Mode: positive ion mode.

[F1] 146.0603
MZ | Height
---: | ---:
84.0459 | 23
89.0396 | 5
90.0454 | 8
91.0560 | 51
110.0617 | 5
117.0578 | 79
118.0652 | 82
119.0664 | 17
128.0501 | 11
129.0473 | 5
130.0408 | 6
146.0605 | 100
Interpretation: Ion formula C9H8NO+; adduct and structure open. This scan alone may not settle the call. tR 0.4 min.
Peaks:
- 146.0605 C9H8NO+ precursor
- 128.0501 C9H6N+ (H2O lost)
- 118.0652 C8H8N+ (CO lost)
- 117.0578 C8H7N+•
- 89.0396 C7H5+ (C2H3NO lost)

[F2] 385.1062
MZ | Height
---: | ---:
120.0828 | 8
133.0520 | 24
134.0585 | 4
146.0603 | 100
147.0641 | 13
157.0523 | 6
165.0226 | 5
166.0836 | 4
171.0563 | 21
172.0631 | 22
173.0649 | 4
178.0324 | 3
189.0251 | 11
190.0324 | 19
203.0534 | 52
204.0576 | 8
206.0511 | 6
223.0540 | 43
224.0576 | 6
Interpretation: [M+H]+ of C16H20N2O7S; a weak lead is OCC1OC(SC(Cc2c[nH]c3cccc(O)c23)=NO)C(O)C(O)C1O or something close to it. tR 0.5 min.
Candidates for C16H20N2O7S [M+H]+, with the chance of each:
- OCC1OC(SC(Cc2c[nH]c3cccc(O)c23)=NO)C(O)C(O)C1O: 0.41
- OCC1OC(SC(Cc2c[nH]c3ccc(O)cc23)=NO)C(O)C(O)C1O (in silico): 0.06
- not listed: 0.53
Peaks:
- 223.0540 C10H11N2O2S+ (C6H10O5 lost)
- 203.0534 C12H11OS+ (C4H10N2O6 lost)
- 190.0324 C10H8NOS+ (C6H13NO6 lost)
- 189.0251 C10H7NOS+•
- 172.0631 C10H8N2O+•
- 171.0563 C10H7N2O+
- 165.0226 C5H9O4S+
- 146.0603 C9H8NO+
- 133.0520 C8H7NO+•

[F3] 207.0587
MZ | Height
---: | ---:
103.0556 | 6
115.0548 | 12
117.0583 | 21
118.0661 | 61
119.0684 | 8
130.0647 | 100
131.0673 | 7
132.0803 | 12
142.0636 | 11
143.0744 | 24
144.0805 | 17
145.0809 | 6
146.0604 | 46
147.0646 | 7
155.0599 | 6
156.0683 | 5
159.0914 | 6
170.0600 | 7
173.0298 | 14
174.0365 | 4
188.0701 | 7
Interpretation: Likely formula C10H10N2OS ([M+H]+, ion C10H11N2OS+). Likely class: Indoles and derivatives. This scan alone may not settle the call. tR 1.0 min.
Candidates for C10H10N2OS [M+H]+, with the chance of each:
- N-hydroxy-2-(1H-indol-3-yl)ethanethioamide, ON=C(S)Cc1c[nH]c2ccccc12: 0.37
- not listed: 0.63
Peaks:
- 173.0298 C10H7NS+•
- 159.0914 C10H11N2+ (OS lost)
- 155.0599 C10H7N2+ (H4OS lost)
- 146.0604 C9H8NO+ (CH3NS lost)
- 144.0805 C10H10N+ (HNOS lost)
- 132.0803 C9H10N+ (CHNOS lost)
- 130.0647 C9H8N+ (CH3NOS lost)
- 118.0661 C8H8N+ (C2H3NOS lost)
- 117.0583 C8H7N+•
- 115.0548 C9H7+ (CH4N2OS lost)

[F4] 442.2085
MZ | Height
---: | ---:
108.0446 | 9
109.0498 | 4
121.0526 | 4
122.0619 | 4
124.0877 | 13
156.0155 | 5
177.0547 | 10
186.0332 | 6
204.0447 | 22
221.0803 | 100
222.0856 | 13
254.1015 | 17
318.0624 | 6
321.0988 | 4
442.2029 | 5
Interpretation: Ion formula probably C21H32NO9+. tR 1.0 min.
Peaks:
- 442.2029 C21H32NO9+ precursor
- 254.1015 C12H16NO5+ (C9H16O4 lost)
- 221.0803 C12H13O4+
- 177.0547 C10H9O3+
- 108.0446 C6H6NO+

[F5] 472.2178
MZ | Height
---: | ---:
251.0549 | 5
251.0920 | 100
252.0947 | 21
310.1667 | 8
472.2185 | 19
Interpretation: Ion formula probably C22H34NO10+. tR 1.9 min.
Peaks:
- 472.2185 C22H34NO10+ precursor
- 251.0920 C13H15O5+
- 251.0549 C12H11O6+

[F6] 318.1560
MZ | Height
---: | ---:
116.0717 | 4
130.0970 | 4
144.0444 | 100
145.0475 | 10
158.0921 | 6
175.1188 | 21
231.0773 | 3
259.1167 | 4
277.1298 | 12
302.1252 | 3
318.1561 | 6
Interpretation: Tentatively N-(1H-indolyl-3-carbonyl)-arginine (2), N=C(N)NCCCC(NC(=O)c1c[nH]c2ccccc12)C(=O)O (C15H19N5O3, [M+H]+). tR 2.1 min.
Candidates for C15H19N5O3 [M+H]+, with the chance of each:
- N-(1H-indolyl-3-carbonyl)-arginine (2), N=C(N)NCCCC(NC(=O)c1c[nH]c2ccccc12)C(=O)O: 0.54
- not listed: 0.46
Peaks:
- 318.1561 C15H20N5O3+ precursor
- 277.1298 C13H17N4O3+ (C2H3N lost)
- 175.1188 C6H15N4O2+ (C9H5NO lost)
- 158.0921 C6H12N3O2+ (C9H8N2O lost)
- 144.0444 C9H6NO+ (C6H14N4O2 lost)

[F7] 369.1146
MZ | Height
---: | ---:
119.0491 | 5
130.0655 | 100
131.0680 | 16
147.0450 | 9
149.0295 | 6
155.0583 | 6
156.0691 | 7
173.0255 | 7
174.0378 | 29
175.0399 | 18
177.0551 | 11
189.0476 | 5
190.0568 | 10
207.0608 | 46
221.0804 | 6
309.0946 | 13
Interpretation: Losses from the precursor: C6H10O5 to 207.0608. Low-mass fragments fit 130.0655 C9H8N+. Possible markers: 130.0655 (indole methylene). Ranked ion formulas (unconfirmed): C16H22ClN4O2S+, score 0.10. tR 2.4 min.

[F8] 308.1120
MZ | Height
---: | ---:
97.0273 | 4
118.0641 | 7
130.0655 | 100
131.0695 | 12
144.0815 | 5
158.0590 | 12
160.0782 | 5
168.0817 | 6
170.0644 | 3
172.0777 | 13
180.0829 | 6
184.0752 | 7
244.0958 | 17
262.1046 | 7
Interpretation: Losses from the precursor: CH2O2 + H2O to 244.0958. Low-mass fragments fit 144.0815 C10H10N+, 130.0655 C9H8N+. Possible markers: 130.0655 (indole methylene). tR 2.9 min.

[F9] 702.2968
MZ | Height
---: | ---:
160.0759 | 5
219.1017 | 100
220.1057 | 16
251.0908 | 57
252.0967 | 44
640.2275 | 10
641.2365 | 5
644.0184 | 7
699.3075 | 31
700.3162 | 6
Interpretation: [M+NH4]+ of C32H44O16; a weak lead is Clemastanin B, COc1cc(CC2COC(c3ccc(OC4OC(CO)C(O)C(O)C4O)c(OC)c3)C2CO)ccc1OC1OC(CO)C(O)C(O)C1O or something close to it. tR 3.3 min.
Candidates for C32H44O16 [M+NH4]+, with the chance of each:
- Clemastanin B, COc1cc(CC2COC(c3ccc(OC4OC(CO)C(O)C(O)C4O)c(OC)c3)C2CO)ccc1OC1OC(CO)C(O)C(O)C1O: 0.43
- COc1cc(O)c2c(c1)CC(CO)C(COC1OC(CO)C(O)C(O)C1OC1OC(CO)C(O)C(O)C1O)C2c1ccc(O)c(OC)c1: 0.03
- not listed: 0.54
Peaks:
- 251.0908 C13H15O5+
- 219.1017 C13H15O3+
- 160.0759 C10H10NO+

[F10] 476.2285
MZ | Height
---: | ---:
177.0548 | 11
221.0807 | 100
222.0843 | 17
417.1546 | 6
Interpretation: Ion formula probably C25H34NO8+. tR 3.4 min.
Peaks:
- 417.1546 C22H25O8+ (C3H9N lost)
- 221.0807 C12H13O4+
- 177.0548 C10H9O3+

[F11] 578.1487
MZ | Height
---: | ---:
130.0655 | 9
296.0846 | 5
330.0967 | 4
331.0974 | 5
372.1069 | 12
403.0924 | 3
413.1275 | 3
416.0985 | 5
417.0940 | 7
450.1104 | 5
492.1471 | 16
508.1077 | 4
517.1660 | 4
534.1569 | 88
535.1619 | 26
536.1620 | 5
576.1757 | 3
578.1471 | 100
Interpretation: Ion formula probably C24H29NNaO14+. tR 3.5 min.
Peaks:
- 578.1471 C24H29NNaO14+ precursor
- 534.1569 C23H29NNaO12+ (CO2 lost)
- 492.1471 C21H27NNaO11+ (C3H2O3 lost)
- 416.0985 C20H18NO9+ (C4H11NaO5 lost)
- 331.0974 C21H15O4+
- 330.0967 C17H16NO6+
- 130.0655 C9H8N+

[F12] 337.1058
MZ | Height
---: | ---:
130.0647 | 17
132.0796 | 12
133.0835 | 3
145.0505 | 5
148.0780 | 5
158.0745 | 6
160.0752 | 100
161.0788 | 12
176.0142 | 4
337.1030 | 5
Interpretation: Ion formula probably C18H18NaO5+. This scan alone may not settle the call. Much of the strong signal is not assigned to this ion. tR 3.6 min.

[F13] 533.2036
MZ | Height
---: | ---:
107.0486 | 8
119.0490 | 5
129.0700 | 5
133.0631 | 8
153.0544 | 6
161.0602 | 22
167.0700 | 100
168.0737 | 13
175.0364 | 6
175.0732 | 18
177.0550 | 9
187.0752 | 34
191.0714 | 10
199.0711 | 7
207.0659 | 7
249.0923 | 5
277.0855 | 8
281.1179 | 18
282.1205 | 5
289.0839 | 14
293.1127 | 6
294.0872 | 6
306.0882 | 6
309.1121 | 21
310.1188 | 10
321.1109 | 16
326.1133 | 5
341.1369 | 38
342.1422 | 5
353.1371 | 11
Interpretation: Ion formula probably C27H33O11+. tR 3.8 min.
Peaks:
- 353.1371 C21H21O5+ (C6H12O6 lost)
- 321.1109 C20H17O4+
- 310.1188 C19H18O4+•
- 309.1121 C19H17O4+
- 281.1179 C18H17O3+
- 277.0855 C18H13O3+
- 207.0659 C11H11O4+
- 187.0752 C12H11O2+
- 177.0550 C10H9O3+
- 167.0700 C9H11O3+
- 161.0602 C10H9O2+
- 153.0544 C8H9O3+
- 129.0700 C10H9+
- 119.0490 C8H7O+
- 107.0486 C7H7O+

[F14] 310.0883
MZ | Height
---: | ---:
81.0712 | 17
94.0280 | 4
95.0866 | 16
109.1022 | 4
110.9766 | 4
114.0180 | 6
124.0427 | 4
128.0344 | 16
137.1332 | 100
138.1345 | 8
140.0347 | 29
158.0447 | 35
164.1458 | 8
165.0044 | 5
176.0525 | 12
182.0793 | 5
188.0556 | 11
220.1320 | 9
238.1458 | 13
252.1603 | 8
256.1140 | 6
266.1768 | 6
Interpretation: Low-mass fragments fit 140.0347 C6H6NO3+, 128.0344 C5H6NO3+, 114.0180 C4H4NO3+. tR 4.0 min.

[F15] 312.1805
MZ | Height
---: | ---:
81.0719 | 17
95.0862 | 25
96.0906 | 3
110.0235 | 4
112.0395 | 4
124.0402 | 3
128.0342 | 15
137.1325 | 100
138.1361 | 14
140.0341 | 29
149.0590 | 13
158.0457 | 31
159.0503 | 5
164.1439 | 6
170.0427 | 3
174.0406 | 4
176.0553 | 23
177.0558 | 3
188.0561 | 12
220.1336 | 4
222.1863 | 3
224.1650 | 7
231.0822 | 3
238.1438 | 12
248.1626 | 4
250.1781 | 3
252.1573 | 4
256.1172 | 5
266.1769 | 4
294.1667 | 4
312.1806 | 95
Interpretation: Likely formula C16H25NO5 ([M+H]+, ion C16H26NO5+). tR 4.0 min.
Peaks:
- 312.1806 C16H26NO5+ precursor
- 256.1172 C12H18NO5+ (C4H8 lost)
- 238.1438 C13H20NO3+ (C3H6O2 lost)
- 224.1650 C13H22NO2+ (C3H4O3 lost)
- 220.1336 C13H18NO2+ (C3H8O3 lost)
- 188.0561 C7H10NO5+ (C9H16 lost)
- 176.0553 C6H10NO5+ (C10H16 lost)
- 164.1439 C11H18N+ (C5H8O5 lost)
- 158.0457 C6H8NO4+ (C10H18O lost)
- 149.0590 C9H9O2+ (C7H17NO3 lost)
- 140.0341 C6H6NO3+ (C10H20O2 lost)
- 137.1325 C10H17+ (C6H9NO5 lost)
- 128.0342 C5H6NO3+ (C11H20O2 lost)
- 112.0395 C5H6NO2+
- 95.0862 C7H11+

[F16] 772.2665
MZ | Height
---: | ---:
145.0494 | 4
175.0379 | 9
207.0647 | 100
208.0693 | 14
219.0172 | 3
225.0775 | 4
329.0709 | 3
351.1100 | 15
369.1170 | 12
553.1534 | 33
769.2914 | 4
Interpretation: Likely formula C34H42O19 ([M+NH4]+, ion C34H46NO19+). Likely class: Cinnamic acids and derivatives. tR 4.3 min.
Candidates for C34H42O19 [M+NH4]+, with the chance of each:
- 3',6-Disinapoylsucrose, COc1cc(C=CC(=O)OCC2OC(OC3(CO)OC(CO)C(O)C3OC(=O)C=Cc3cc(OC)c(O)c(OC)c3)C(O)C(O)C2O)cc(OC)c1O: 0.07
- Sibiricose A4, COc1cc(C=CC(=O)OC2C(CO)OC(OC3(CO)OC(CO)C(O)C3OC(=O)C=Cc3cc(OC)c(O)c(OC)c3)C(O)C2O)cc(OC)c1O: 0.06
- COc1cc(C=CC(=O)OCC2OC(CO)(OC3OC(CO)C(O)C(OC(=O)C=Cc4cc(OC)c(O)c(OC)c4)C3O)C(O)C2O)cc(OC)c1O: 0.05
- 1,2-Disinapoylgentiobiose, COc1cc(C=CC(=O)OC2OC(COC3OC(CO)C(O)C(O)C3O)C(O)C(O)C2OC(=O)C=Cc2cc(OC)c(O)c(OC)c2)cc(OC)c1O: 0.04
- COc1cc(C=CC(=O)OC2C(OC3(CO)OC(CO)C(O)C3OC(=O)C=Cc3cc(OC)c(O)c(OC)c3)OC(CO)C(O)C2O)cc(OC)c1O: 0.04
- not listed: 0.74
Peaks:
- 553.1534 C25H29O14+
- 369.1170 C17H21O9+
- 351.1100 C20H17NO5+•
- 207.0647 C11H11O4+

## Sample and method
Source given for the study: food metagenome
MS platform: maXis
Preparation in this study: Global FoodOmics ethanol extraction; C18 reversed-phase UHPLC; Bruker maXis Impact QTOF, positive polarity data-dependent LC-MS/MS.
This injection: material: cabbage; method: C18 RP-UHPLC, positive mode, Bruker maXis Impact; setting: food; extract: ethanol; food type: Cabbage_green_raw
Study: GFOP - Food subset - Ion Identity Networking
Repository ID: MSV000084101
